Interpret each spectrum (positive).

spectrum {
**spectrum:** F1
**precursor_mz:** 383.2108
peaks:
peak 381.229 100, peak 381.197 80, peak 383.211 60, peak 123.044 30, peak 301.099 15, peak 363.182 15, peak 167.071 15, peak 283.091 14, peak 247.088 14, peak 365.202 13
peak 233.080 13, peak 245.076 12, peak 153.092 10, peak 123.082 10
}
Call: Neutral losses: H2O to 365.202. Small ions: 123.082 C8H11O+. Retention time: 246 s.

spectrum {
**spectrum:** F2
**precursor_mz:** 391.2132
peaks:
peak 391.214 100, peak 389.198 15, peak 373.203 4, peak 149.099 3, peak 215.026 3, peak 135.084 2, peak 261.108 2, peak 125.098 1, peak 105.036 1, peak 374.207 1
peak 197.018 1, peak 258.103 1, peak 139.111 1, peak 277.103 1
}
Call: Ion formula probably C20H32NaO6+. A better scan would help confirm this. Retention time: 270 s.

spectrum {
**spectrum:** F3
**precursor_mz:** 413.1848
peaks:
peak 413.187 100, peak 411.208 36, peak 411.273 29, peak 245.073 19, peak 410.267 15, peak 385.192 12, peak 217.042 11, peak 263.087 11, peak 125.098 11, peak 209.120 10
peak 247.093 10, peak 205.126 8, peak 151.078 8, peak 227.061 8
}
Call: Neutral losses: CO to 385.192. Small ions: 125.098 C8H13O+. Retention time: 250 s.

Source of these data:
Mass spectrometer: impact
Run type: blank
Method: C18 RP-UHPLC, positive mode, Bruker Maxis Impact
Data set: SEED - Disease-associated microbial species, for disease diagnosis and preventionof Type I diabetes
